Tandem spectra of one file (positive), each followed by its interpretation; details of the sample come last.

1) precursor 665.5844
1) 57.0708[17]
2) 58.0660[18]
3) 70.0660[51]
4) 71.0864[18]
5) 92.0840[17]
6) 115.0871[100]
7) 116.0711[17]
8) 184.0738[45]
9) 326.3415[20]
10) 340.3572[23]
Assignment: Fragments with one fitting formula: 116.0711 C5H10NO2+, 115.0871 C5H11N2O+, 71.0864 C5H11+, 70.0660 C4H8N+, 58.0660 C3H8N+, 57.0708 C4H9+. Often a marker: 70.0660 (proline immonium); isomers are possible. No confident formula. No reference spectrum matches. Retention 970 s.

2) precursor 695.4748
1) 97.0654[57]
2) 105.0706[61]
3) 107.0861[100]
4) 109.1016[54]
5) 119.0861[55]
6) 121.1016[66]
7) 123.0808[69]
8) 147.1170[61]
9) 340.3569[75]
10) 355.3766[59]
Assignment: Fragments with one fitting formula: 147.1170 C11H15+, 123.0808 C8H11O+, 119.0861 C9H11+, 109.1016 C8H13+, 107.0861 C8H11+, 105.0706 C8H9+, 97.0654 C6H9O+. No confident formula. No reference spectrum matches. Retention 970 s.

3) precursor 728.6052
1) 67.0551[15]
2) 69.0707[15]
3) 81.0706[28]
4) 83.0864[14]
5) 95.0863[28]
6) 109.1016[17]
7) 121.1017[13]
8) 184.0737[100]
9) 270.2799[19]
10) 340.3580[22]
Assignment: Fragments with one fitting formula: 109.1016 C8H13+, 95.0863 C7H11+, 83.0864 C6H11+, 81.0706 C6H9+, 69.0707 C5H9+, 67.0551 C5H7+. No confident formula. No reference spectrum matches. Retention 970 s.

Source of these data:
Species: Theonella swinhoei
Mass spectrometer: Q Exactive
Study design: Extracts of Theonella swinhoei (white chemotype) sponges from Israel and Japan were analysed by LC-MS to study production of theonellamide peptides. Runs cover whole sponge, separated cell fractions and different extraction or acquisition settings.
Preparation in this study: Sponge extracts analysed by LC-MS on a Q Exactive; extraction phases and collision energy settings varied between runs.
Extract: 1-phase extraction
Data set: Theonella swinhoei (white chemotype)
